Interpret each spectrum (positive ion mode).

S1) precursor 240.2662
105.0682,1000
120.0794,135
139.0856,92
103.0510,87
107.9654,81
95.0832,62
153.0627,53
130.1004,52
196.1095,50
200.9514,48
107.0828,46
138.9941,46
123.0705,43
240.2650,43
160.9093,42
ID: Candidate ion formulas, none certain: C16H34N+ (score 0.27, explains 34%). tR 11.5 min.

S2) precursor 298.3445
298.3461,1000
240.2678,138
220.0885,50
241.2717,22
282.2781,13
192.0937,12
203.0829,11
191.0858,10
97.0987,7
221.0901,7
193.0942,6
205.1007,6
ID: Best ion formula, uncertain: C20H44N+. A better scan would help confirm this. (p = 0.75). tR 11.6 min.
Peaks:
- 97.0987 C7H13+
- 240.2678 C16H34N+
- 298.3461 C20H44N+ precursor

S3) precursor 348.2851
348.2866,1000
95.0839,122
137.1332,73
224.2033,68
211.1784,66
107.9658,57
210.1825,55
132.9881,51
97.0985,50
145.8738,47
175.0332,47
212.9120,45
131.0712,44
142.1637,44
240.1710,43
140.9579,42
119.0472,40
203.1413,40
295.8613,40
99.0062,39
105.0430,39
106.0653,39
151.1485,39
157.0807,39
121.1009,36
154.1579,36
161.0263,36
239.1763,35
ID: Best ion formula, uncertain: C22H38NO2+. A better scan would help confirm this. tR 11.7 min.

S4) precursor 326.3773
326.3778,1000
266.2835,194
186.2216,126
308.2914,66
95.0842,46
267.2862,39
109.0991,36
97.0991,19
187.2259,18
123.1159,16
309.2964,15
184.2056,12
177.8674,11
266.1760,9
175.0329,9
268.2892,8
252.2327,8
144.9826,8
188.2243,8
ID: The ion is C22H48N+. tR 11.7 min.

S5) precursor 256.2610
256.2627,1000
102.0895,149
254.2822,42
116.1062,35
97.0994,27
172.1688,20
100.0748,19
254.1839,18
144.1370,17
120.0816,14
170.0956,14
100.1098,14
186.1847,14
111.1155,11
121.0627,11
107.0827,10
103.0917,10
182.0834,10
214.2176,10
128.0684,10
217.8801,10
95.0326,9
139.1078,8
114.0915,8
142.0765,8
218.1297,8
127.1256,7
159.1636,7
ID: Best ion formula, uncertain: C16H34NO+. (p = 0.59). tR 12.2 min.
Possible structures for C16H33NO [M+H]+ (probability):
- N,N-dimethyltetradecanamide, CCCCCCCCCCCCCC(=O)N(C)C, p=0.14
- N-(9-methyldecyl)pentanamide, CCCCC(=O)NCCCCCCCCC(C)C, p=0.06
- something else, p=0.80
Peaks:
- 97.0994 C7H13+
- 100.0748 C5H10NO+
- 100.1098 C6H14N+
- 102.0895 C5H12NO+
- 107.0827 C8H11+
- 111.1155 C8H15+
- 114.0915 C6H12NO+
- 116.1062 C6H14NO+
- 144.1370 C8H18NO+
- 172.1688 C10H22NO+
- 186.1847 C11H24NO+
- 256.2627 C16H34NO+ precursor

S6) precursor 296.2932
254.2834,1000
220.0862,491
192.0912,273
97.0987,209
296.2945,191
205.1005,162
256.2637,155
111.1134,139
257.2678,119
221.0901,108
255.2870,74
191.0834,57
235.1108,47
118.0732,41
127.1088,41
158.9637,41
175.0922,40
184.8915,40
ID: Ion C19H38NO+, likely [M+H]+ of C19H37NO; structure open. (p = 0.72). tR 12.2 min.
Possible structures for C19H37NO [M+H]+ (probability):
- CCCCCCCCC=CCCCCCCCNC(C)=O (in silico), p=0.17
- something else, p=0.83
Peaks:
- 97.0987 C7H13+
- 127.1088 C8H15O+
- 254.2834 C17H36N+
- 256.2637 C16H34NO+
- 296.2945 C19H38NO+ precursor

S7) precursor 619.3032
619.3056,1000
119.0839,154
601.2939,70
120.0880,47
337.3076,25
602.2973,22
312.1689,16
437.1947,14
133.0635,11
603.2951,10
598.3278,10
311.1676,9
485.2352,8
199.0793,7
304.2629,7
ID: Candidate ion formulas, none certain: C28H47N2O13+ (score 0.23, explains 85%). Precursor loses H2O to 601.2939. tR 12.4 min.

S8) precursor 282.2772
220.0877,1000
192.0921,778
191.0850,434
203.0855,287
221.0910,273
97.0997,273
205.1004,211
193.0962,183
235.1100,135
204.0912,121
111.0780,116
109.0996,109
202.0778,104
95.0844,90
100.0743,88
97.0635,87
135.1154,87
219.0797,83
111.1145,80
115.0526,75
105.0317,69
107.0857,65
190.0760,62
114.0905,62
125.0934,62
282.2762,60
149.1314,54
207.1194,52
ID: The ion is C18H36NO+. Some main peaks are unassigned, so the spectrum may be mixed. tR 12.5 min.

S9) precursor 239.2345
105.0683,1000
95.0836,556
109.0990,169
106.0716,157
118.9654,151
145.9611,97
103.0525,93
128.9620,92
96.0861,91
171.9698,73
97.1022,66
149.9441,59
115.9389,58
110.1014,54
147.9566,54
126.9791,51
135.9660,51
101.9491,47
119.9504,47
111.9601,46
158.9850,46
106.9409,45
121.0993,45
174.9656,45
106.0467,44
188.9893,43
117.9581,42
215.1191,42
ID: Best ion formula, uncertain: C16H31O+. A better scan would help confirm this. Some main peaks are unassigned, so the spectrum may be mixed. tR 12.6 min.

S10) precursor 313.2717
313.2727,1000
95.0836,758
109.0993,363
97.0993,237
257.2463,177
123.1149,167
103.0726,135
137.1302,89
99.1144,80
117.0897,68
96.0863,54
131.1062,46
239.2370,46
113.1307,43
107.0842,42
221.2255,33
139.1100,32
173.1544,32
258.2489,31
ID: Probably MG 16:0, C19H38O4, as [M+H-H2O]+. (p = 0.72). tR 12.6 min.
Peaks:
- 95.0836 C7H11+
- 97.0993 C7H13+
- 99.1144 C7H15+
- 103.0726 C5H11O2+
- 107.0842 C8H11+
- 109.0993 C8H13+
- 113.1307 C8H17+
- 117.0897 C6H13O2+
- 123.1149 C9H15+
- 131.1062 C7H15O2+
- 137.1302 C10H17+
- 139.1100 C9H15O+
- 221.2255 C16H29+
- 239.2370 C16H31O+
- 257.2463 C16H33O2+
- 313.2727 C19H37O3+ precursor

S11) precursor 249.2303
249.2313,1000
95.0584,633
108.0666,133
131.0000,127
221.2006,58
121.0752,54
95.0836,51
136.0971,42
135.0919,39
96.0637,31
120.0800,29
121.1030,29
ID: Candidate ion formulas, none certain: C16H29N2+ (score 0.73, explains 67%). The first would be C16H28N2 as [M+H]+. If C16H29N2+: assigned ions: 221.2006 C14H25N2+, 135.0919 C8H11N2+, 121.0752 C7H9N2+, 120.0800 C8H10N+, 95.0836 C7H11+, 95.0584 C5H7N2+. tR 12.6 min.

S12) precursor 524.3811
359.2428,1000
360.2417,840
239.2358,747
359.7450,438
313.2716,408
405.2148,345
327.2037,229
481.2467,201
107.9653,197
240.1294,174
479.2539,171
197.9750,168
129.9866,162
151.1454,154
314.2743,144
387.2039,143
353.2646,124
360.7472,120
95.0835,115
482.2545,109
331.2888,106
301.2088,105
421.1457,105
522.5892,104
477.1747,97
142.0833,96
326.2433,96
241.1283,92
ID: Unassigned. tR 12.6 min.

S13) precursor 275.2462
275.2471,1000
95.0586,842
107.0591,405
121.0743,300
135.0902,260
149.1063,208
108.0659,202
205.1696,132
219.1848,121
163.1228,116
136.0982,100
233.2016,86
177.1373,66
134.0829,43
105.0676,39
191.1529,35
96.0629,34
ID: Best ion formula, uncertain: C18H31N2+. A better scan would help confirm this. (p = 0.61). tR 12.8 min.
Peaks:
- 95.0586 C5H7N2+
- 105.0676 C8H9+
- 107.0591 C6H7N2+
- 121.0743 C7H9N2+
- 135.0902 C8H11N2+
- 149.1063 C9H13N2+
- 163.1228 C10H15N2+
- 177.1373 C11H17N2+
- 191.1529 C12H19N2+
- 205.1696 C13H21N2+
- 219.1848 C14H23N2+
- 233.2016 C15H25N2+
- 275.2471 C18H31N2+ precursor

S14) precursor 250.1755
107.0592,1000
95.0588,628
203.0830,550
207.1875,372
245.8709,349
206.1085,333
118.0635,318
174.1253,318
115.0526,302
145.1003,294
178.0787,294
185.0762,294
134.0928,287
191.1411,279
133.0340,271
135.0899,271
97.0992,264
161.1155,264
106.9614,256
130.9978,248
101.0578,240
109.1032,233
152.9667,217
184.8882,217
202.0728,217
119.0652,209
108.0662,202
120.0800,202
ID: Fragments with one fitting formula: 97.0992 C7H13+. tR 12.9 min.

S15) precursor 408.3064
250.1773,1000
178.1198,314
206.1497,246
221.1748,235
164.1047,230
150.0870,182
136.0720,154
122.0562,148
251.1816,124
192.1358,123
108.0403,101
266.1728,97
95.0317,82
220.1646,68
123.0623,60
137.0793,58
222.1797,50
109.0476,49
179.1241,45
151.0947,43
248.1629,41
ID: Candidate ion formulas, none certain: C24H42NO4+ (score 0.45, explains 92%). tR 13.0 min.

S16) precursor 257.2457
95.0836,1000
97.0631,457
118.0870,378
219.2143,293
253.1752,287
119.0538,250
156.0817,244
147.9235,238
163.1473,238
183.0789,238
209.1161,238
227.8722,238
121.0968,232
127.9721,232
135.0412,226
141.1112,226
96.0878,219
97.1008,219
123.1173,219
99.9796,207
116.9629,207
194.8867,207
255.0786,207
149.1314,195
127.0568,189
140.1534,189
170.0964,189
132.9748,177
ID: Best ion formula, uncertain: C16H33O2+. Some main peaks are unassigned, so the spectrum may be mixed. tR 13.2 min.

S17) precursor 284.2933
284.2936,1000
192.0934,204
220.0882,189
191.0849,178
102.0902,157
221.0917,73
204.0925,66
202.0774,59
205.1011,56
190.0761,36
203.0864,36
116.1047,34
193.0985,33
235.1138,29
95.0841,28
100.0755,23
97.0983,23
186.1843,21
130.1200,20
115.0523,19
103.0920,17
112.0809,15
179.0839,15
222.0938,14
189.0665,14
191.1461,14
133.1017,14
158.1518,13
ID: Ion C18H38NO+, likely [M+H]+ of C18H37NO; structure open. tR 13.3 min.

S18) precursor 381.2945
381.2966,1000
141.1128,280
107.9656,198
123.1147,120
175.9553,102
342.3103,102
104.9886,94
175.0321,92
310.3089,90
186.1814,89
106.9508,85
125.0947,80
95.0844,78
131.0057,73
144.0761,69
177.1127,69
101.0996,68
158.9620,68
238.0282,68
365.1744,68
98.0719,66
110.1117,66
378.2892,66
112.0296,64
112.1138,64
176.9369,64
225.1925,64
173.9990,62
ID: The ion is C21H42NaO4+. Another ion of the same compound would help confirm this. tR 13.4 min.

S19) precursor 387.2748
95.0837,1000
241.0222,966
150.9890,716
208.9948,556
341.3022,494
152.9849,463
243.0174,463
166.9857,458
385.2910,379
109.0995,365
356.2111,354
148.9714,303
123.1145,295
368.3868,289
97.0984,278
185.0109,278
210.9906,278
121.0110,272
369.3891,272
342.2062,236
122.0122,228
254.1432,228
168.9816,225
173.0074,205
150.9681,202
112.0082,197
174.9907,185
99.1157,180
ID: Fragments with one fitting formula: 99.1157 C7H15+, 97.0984 C7H13+. tR 13.5 min.

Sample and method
Source: Xenorhabdus
Mass spectrometer: impact
Preparation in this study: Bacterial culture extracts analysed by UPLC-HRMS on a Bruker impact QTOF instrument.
Dataset: Xenorhabdus Photorhabdus GoetheUni
Keywords: Xenorhabdus, Photorhabus
